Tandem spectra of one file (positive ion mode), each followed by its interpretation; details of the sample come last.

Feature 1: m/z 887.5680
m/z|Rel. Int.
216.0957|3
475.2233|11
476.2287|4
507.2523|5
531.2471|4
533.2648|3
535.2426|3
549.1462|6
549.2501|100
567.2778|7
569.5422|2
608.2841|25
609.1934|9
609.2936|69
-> Ion formula probably C55H75N4O6+. (p = 0.71). RT 23.5 min.
Peaks:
609.2936 C37H41N2O6+
549.2501 C33H33N4O4+
507.2523 C34H35O4+
475.2233 C28H31N2O5+
Chance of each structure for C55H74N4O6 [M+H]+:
Bacteriochlorophyll B, CC=C1c2cc3[nH]c4c(c3C)C(=O)C(C(=O)OC)c4c3nc(cc4[nH]c(cc(n2)C1C)c(C(C)=O)c4C)C(C)C3CCC(=O)OCC=C(C)CCCC(C)CCCC(C)CCCC(C)C 43%
C=Cc1c(C)c2cc3nc(c4c5[nH]c(cc6nc(cc1[nH]2)C1(C)OC61CC)c(C)c5C(=O)C4C(=O)OC)C(CCC(=O)OCC=C(C)CCCC(C)CCCC(C)CCCC(C)C)C3C 3%
not listed 54%

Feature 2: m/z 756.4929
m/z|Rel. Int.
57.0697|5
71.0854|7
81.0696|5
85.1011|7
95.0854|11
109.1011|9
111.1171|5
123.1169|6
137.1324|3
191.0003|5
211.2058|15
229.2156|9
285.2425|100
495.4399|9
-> Likely the lipid SQDG 28:0 (C37H70O12S, [M+NH4]+). (p = 0.88). RT 23.6 min.
Peaks:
495.4399 C31H59O4+
285.2425 C17H33O3+
229.2156 C14H29O2+
211.2058 C14H27O+
191.0003 C6H7O5S+
123.1169 C9H15+
111.1171 C8H15+
109.1011 C8H13+
95.0854 C7H11+
85.1011 C6H13+
81.0696 C6H9+
71.0854 C5H11+
57.0697 C4H9+

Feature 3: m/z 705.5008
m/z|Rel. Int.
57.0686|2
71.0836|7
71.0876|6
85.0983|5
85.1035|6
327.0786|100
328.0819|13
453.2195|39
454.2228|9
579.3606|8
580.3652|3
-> Ion formula probably C45H70O4P+. Likely class: Organic phosphoric acids and derivatives. (p = 0.67). RT 23.5 min.
Peaks:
579.3606 C36H52O4P+ (loss of C9H18)
453.2195 C27H34O4P+
327.0786 C18H16O4P+
Chance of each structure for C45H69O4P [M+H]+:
tris(2-nonylphenyl) phosphate, CCCCCCCCCc1ccccc1OP(=O)(Oc1ccccc1CCCCCCCCC)Oc1ccccc1CCCCCCCCC 9%
tris[2-(7-methyloctyl)phenyl] phosphate, CC(C)CCCCCCc1ccccc1OP(=O)(Oc1ccccc1CCCCCCC(C)C)Oc1ccccc1CCCCCCC(C)C 7%
tris(4-nonylphenyl) phosphate, CCCCCCCCCc1ccc(OP(=O)(Oc2ccc(CCCCCCCCC)cc2)Oc2ccc(CCCCCCCCC)cc2)cc1 7%
CCCCCCC(C)(C)c1ccc(OP(=O)(Oc2ccc(C(C)(C)CCCCCC)cc2)Oc2ccc(C(C)(C)CCCCCC)cc2)cc1 (in silico) 4%
not listed 73%

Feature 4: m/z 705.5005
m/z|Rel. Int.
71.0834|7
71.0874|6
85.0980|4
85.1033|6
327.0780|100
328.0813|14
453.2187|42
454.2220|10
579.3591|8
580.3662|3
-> Ion formula probably C45H70O4P+. Likely class: Organic phosphoric acids and derivatives. (p = 0.67). RT 23.4 min.
Peaks:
579.3591 C36H52O4P+ (loss of C9H18)
453.2187 C27H34O4P+
327.0780 C18H16O4P+
Chance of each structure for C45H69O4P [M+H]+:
tris(2-nonylphenyl) phosphate, CCCCCCCCCc1ccccc1OP(=O)(Oc1ccccc1CCCCCCCCC)Oc1ccccc1CCCCCCCCC 9%
tris[2-(7-methyloctyl)phenyl] phosphate, CC(C)CCCCCCc1ccccc1OP(=O)(Oc1ccccc1CCCCCCC(C)C)Oc1ccccc1CCCCCCC(C)C 7%
tris(4-nonylphenyl) phosphate, CCCCCCCCCc1ccc(OP(=O)(Oc2ccc(CCCCCCCCC)cc2)Oc2ccc(CCCCCCCCC)cc2)cc1 7%
CCCCCCC(C)(C)c1ccc(OP(=O)(Oc2ccc(C(C)(C)CCCCCC)cc2)Oc2ccc(C(C)(C)CCCCCC)cc2)cc1 (in silico) 4%
not listed 73%

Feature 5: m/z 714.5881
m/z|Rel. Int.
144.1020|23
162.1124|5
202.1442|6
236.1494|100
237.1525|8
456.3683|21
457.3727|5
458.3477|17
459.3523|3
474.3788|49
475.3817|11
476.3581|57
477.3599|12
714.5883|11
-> Ion formula probably C41H80NO8+. RT 23.1 min.
Peaks:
714.5883 C41H80NO8+ (precursor)
476.3581 C25H50NO7+
474.3788 C26H52NO6+
458.3477 C25H48NO6+
456.3683 C26H50NO5+
236.1494 C10H22NO5+
202.1442 C10H20NO3+
162.1124 C7H16NO3+
144.1020 C7H14NO2+

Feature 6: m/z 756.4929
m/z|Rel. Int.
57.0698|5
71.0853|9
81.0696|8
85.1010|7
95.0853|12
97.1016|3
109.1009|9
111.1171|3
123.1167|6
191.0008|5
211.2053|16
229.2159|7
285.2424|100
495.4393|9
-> Likely the lipid SQDG 28:0 (C37H70O12S, [M+NH4]+). (p = 0.88). RT 23.1 min.
Peaks:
495.4393 C31H59O4+
285.2424 C17H33O3+
229.2159 C14H29O2+
211.2053 C14H27O+
191.0008 C6H7O5S+
123.1167 C9H15+
109.1009 C8H13+
95.0853 C7H11+
85.1010 C6H13+
81.0696 C6H9+
71.0853 C5H11+
57.0698 C4H9+

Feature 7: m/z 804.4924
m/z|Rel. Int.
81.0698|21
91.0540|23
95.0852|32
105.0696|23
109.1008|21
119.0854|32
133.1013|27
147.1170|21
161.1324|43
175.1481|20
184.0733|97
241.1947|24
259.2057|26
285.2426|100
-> Small ions: 161.1324 C12H17+, 147.1170 C11H15+, 133.1013 C10H13+, 119.0854 C9H11+, 109.1008 C8H13+, 105.0696 C8H9+, 95.0852 C7H11+, 91.0540 C7H7+, 81.0698 C6H9+. Often a marker: 91.0540 (benzyl or tropylium); isomers are possible. No confident formula. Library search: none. RT 23.2 min.

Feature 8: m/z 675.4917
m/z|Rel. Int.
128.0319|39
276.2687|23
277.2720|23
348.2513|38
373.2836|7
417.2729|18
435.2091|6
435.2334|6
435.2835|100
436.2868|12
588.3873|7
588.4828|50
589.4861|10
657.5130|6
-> Ion C37H68N2NaO7+, likely [M+Na]+ of C37H68N2O7; structure open. Likely class: Carboxylic acids and derivatives. (p = 0.88). RT 23.2 min.
Peaks:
588.4828 C33H66NO7+ (loss of C4H2NNa)
588.3873 C32H55NNaO7+ (loss of C5H13N)
435.2334 C22H36NaO7+
435.2091 C20H32N2NaO7+
417.2729 C22H38N2NaO4+
348.2513 C19H35NNaO3+
276.2687 C19H34N+
128.0319 C3H7NNaO3+
Chance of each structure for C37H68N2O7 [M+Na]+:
CC(C)CCCCCCCC=CCCC(=O)OC(CCCCCCCCCCCC(C)C)CC(=O)NCC(=O)NC(CO)C(=O)O 45%
CCCCCC=CCCCCCCCC(=O)OC(CCCCCCCC)CCCCCCCC(=O)NCC(=O)NC(CO)C(=O)O 10%
CCCCCC=CCCCCCCCC(=O)OC(CCCCCCC)CCCCCCCCC(=O)NCC(=O)NC(CO)C(=O)O (in silico) 3%
not listed 42%

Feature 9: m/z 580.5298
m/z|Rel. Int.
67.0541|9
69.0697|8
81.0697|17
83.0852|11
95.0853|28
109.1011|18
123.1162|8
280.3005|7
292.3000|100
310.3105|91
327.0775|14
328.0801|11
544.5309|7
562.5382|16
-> Likely the lipid Cer 36:2;O3 (C36H69NO4, [M+H]+). (p = 0.76). RT 23.5 min.
Peaks:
310.3105 C20H40NO+
292.3000 C20H38N+
280.3005 C19H38N+
123.1162 C9H15+
109.1011 C8H13+
95.0853 C7H11+
83.0852 C6H11+
81.0697 C6H9+
69.0697 C5H9+
67.0541 C5H7+

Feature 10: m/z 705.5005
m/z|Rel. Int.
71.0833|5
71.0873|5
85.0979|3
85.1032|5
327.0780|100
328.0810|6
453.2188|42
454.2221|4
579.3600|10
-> Ion formula probably C45H70O4P+. Likely class: Organic phosphoric acids and derivatives. (p = 0.67). RT 23.1 min.
Peaks:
579.3600 C36H52O4P+ (loss of C9H18)
453.2188 C27H34O4P+
327.0780 C18H16O4P+
Chance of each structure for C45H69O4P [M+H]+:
tris(2-nonylphenyl) phosphate, CCCCCCCCCc1ccccc1OP(=O)(Oc1ccccc1CCCCCCCCC)Oc1ccccc1CCCCCCCCC 9%
tris[2-(7-methyloctyl)phenyl] phosphate, CC(C)CCCCCCc1ccccc1OP(=O)(Oc1ccccc1CCCCCCC(C)C)Oc1ccccc1CCCCCCC(C)C 7%
tris(4-nonylphenyl) phosphate, CCCCCCCCCc1ccc(OP(=O)(Oc2ccc(CCCCCCCCC)cc2)Oc2ccc(CCCCCCCCC)cc2)cc1 7%
CCCCCCC(C)(C)c1ccc(OP(=O)(Oc2ccc(C(C)(C)CCCCCC)cc2)Oc2ccc(C(C)(C)CCCCCC)cc2)cc1 (in silico) 4%
not listed 73%

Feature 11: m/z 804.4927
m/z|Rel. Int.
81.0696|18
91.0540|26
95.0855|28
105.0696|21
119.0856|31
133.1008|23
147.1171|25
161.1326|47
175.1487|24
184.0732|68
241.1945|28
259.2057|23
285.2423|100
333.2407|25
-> Small ions: 161.1326 C12H17+, 147.1171 C11H15+, 133.1008 C10H13+, 119.0856 C9H11+, 105.0696 C8H9+, 95.0855 C7H11+, 91.0540 C7H7+, 81.0696 C6H9+. Often a marker: 91.0540 (benzyl or tropylium); isomers are possible. No confident formula. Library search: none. RT 23.5 min.

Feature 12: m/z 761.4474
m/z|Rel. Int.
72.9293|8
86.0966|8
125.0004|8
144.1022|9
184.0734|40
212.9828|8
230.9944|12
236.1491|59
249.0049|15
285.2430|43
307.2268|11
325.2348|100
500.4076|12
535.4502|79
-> Small ions: 144.1022 C7H14NO2+, 86.0966 C5H12N+. No confident formula. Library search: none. RT 23.4 min.

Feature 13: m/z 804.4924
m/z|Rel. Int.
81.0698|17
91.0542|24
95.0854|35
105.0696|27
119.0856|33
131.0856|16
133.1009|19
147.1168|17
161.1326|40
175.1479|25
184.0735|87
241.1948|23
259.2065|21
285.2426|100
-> Small ions: 161.1326 C12H17+, 147.1168 C11H15+, 133.1009 C10H13+, 131.0856 C10H11+, 119.0856 C9H11+, 105.0696 C8H9+, 95.0854 C7H11+, 91.0542 C7H7+, 81.0698 C6H9+. Often a marker: 91.0542 (benzyl or tropylium); isomers are possible. No confident formula. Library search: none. RT 23.3 min.

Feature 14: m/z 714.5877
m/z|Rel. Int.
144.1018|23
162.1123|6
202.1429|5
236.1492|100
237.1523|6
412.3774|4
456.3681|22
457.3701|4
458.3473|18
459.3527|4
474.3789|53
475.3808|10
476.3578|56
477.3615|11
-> Ion formula probably C41H80NO8+. RT 23.1 min.
Peaks:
476.3578 C25H50NO7+
474.3789 C26H52NO6+
458.3473 C25H48NO6+
456.3681 C26H50NO5+
236.1492 C10H22NO5+
202.1429 C10H20NO3+
162.1123 C7H16NO3+
144.1018 C7H14NO2+

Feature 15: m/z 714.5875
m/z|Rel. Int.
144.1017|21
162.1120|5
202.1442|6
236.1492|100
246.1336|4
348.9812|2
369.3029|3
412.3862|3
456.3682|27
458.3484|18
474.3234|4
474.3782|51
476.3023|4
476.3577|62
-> Ion formula probably C41H80NO8+. RT 23.3 min.
Peaks:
476.3577 C25H50NO7+
474.3782 C26H52NO6+
458.3484 C25H48NO6+
456.3682 C26H50NO5+
236.1492 C10H22NO5+
202.1442 C10H20NO3+
162.1120 C7H16NO3+
144.1017 C7H14NO2+

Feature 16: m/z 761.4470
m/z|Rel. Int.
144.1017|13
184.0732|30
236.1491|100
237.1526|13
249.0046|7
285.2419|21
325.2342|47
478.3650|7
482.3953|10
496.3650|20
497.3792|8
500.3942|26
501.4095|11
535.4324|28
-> Small ions: 144.1017 C7H14NO2+. No confident formula. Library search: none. RT 23.1 min.

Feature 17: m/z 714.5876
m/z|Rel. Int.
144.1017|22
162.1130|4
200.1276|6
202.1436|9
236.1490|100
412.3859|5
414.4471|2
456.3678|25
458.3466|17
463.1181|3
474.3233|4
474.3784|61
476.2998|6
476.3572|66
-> Ion formula probably C41H80NO8+. RT 23.3 min.
Peaks:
476.3572 C25H50NO7+
474.3784 C26H52NO6+
458.3466 C25H48NO6+
456.3678 C26H50NO5+
236.1490 C10H22NO5+
202.1436 C10H20NO3+
200.1276 C10H18NO3+
162.1130 C7H16NO3+
144.1017 C7H14NO2+

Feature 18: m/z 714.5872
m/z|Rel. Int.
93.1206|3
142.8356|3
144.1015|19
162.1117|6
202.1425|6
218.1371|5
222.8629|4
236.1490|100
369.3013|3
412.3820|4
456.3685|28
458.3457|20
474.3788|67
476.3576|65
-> Ion formula probably C41H80NO8+. RT 23.4 min.
Peaks:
476.3576 C25H50NO7+
474.3788 C26H52NO6+
458.3457 C25H48NO6+
456.3685 C26H50NO5+
236.1490 C10H22NO5+
162.1117 C7H16NO3+
144.1015 C7H14NO2+

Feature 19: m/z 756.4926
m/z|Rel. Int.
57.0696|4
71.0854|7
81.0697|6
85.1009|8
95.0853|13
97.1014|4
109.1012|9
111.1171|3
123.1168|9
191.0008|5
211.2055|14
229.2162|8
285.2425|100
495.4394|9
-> Likely the lipid SQDG 28:0 (C37H70O12S, [M+NH4]+). (p = 0.87). RT 23.1 min.
Peaks:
495.4394 C31H59O4+
285.2425 C17H33O3+
229.2162 C14H29O2+
211.2055 C14H27O+
191.0008 C6H7O5S+
123.1168 C9H15+
109.1012 C8H13+
97.1014 C7H13+
95.0853 C7H11+
85.1009 C6H13+
81.0697 C6H9+
71.0854 C5H11+

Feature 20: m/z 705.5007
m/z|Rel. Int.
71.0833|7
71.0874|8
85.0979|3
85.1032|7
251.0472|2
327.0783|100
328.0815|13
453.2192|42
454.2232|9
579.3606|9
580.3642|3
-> Ion formula probably C45H70O4P+. Likely class: Organic phosphoric acids and derivatives. (p = 0.67). RT 23.6 min.
Peaks:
579.3606 C36H52O4P+ (loss of C9H18)
453.2192 C27H34O4P+
327.0783 C18H16O4P+
Chance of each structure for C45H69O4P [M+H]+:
tris(2-nonylphenyl) phosphate, CCCCCCCCCc1ccccc1OP(=O)(Oc1ccccc1CCCCCCCCC)Oc1ccccc1CCCCCCCCC 9%
tris[2-(7-methyloctyl)phenyl] phosphate, CC(C)CCCCCCc1ccccc1OP(=O)(Oc1ccccc1CCCCCCC(C)C)Oc1ccccc1CCCCCCC(C)C 7%
tris(4-nonylphenyl) phosphate, CCCCCCCCCc1ccc(OP(=O)(Oc2ccc(CCCCCCCCC)cc2)Oc2ccc(CCCCCCCCC)cc2)cc1 7%
CCCCCCC(C)(C)c1ccc(OP(=O)(Oc2ccc(C(C)(C)CCCCCC)cc2)Oc2ccc(C(C)(C)CCCCCC)cc2)cc1 (in silico) 4%
not listed 73%

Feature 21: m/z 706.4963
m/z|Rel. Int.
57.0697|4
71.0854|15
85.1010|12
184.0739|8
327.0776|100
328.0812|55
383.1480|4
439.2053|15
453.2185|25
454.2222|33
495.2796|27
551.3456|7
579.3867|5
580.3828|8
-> Small ions: 85.1010 C6H13+, 71.0854 C5H11+. No confident formula. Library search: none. RT 23.0 min.

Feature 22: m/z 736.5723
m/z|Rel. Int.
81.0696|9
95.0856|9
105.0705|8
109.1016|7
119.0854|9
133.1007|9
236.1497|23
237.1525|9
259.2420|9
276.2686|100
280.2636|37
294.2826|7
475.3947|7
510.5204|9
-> Ion C43H78NO8+, likely [M+H]+ of C43H77NO8; structure open. (p = 0.80). RT 23.1 min.
Peaks:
280.2636 C18H34NO+
276.2686 C19H34N+
259.2420 C19H31+
236.1497 C10H22NO5+
133.1007 C10H13+
119.0854 C9H11+
109.1016 C8H13+
105.0705 C8H9+
95.0856 C7H11+
81.0696 C6H9+

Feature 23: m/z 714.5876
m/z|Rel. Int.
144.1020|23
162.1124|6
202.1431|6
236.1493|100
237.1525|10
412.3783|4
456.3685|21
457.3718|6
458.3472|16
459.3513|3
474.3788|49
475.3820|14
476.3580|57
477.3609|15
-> Ion formula probably C41H80NO8+. RT 23.0 min.
Peaks:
476.3580 C25H50NO7+
474.3788 C26H52NO6+
458.3472 C25H48NO6+
456.3685 C26H50NO5+
236.1493 C10H22NO5+
202.1431 C10H20NO3+
162.1124 C7H16NO3+
144.1020 C7H14NO2+

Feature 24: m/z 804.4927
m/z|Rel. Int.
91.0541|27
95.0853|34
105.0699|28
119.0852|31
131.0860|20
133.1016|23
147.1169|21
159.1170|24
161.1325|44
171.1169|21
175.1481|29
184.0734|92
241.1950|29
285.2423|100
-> Small ions: 171.1169 C13H15+, 161.1325 C12H17+, 159.1170 C12H15+, 147.1169 C11H15+, 133.1016 C10H13+, 131.0860 C10H11+, 119.0852 C9H11+, 105.0699 C8H9+, 95.0853 C7H11+, 91.0541 C7H7+. Often a marker: 91.0541 (benzyl or tropylium); isomers are possible. No confident formula. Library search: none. RT 23.3 min.

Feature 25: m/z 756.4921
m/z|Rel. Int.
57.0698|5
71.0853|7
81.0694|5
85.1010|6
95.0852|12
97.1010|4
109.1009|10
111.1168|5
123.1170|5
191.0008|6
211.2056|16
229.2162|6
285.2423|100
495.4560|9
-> Likely the lipid SQDG 28:0 (C37H70O12S, [M+NH4]+). (p = 0.76). RT 23.3 min.
Peaks:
495.4560 C35H59O+
285.2423 C17H33O3+
229.2162 C14H29O2+
211.2056 C14H27O+
191.0008 C6H7O5S+
123.1170 C9H15+
111.1168 C8H15+
109.1009 C8H13+
95.0852 C7H11+
85.1010 C6H13+
81.0694 C6H9+
71.0853 C5H11+
57.0698 C4H9+

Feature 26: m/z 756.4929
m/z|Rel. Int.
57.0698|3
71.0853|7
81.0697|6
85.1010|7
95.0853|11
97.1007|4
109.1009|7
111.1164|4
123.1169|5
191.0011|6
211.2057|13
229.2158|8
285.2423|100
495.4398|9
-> Likely the lipid SQDG 28:0 (C37H70O12S, [M+NH4]+). (p = 0.88). RT 23.6 min.
Peaks:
495.4398 C31H59O4+
285.2423 C17H33O3+
229.2158 C14H29O2+
211.2057 C14H27O+
191.0011 C6H7O5S+
123.1169 C9H15+
109.1009 C8H13+
95.0853 C7H11+
85.1010 C6H13+
81.0697 C6H9+
71.0853 C5H11+

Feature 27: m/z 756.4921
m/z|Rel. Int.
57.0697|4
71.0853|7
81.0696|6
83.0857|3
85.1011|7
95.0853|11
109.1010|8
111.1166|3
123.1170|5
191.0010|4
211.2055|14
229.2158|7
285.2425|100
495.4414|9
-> Likely the lipid SQDG 28:0 (C37H70O12S, [M+NH4]+). (p = 0.88). RT 23.4 min.
Peaks:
495.4414 C31H59O4+
285.2425 C17H33O3+
229.2158 C14H29O2+
211.2055 C14H27O+
191.0010 C6H7O5S+
123.1170 C9H15+
109.1010 C8H13+
95.0853 C7H11+
85.1011 C6H13+
81.0696 C6H9+
71.0853 C5H11+

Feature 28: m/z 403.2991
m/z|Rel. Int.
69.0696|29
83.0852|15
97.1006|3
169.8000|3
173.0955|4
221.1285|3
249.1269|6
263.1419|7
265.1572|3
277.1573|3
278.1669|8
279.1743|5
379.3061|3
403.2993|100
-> Candidate ion formulas, none certain: C29H39O+ 0.82. Under C29H39O+: main product ions: 279.1743 C20H23O+, 263.1419 C19H19O+, 249.1269 C18H17O+, 173.0955 C12H13O+, 97.1006 C7H13+, 83.0852 C6H11+, 69.0696 C5H9+. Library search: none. RT 23.0 min.

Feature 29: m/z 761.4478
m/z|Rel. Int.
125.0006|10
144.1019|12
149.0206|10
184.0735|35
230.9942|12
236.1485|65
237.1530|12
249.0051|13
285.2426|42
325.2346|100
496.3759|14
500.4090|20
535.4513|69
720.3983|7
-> Small ions: 144.1019 C7H14NO2+. No confident formula. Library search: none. RT 23.3 min.

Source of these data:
Source given for the study: environmental samples
Mass spectrometer: Q Exactive
Preparation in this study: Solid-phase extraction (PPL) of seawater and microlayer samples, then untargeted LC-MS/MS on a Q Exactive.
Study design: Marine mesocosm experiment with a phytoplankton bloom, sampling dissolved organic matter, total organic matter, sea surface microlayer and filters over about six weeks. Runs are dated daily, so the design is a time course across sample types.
Material: total organic matter
Setting: seaspray mesocosm
Extract: solid-phase extraction (PPL)
Title: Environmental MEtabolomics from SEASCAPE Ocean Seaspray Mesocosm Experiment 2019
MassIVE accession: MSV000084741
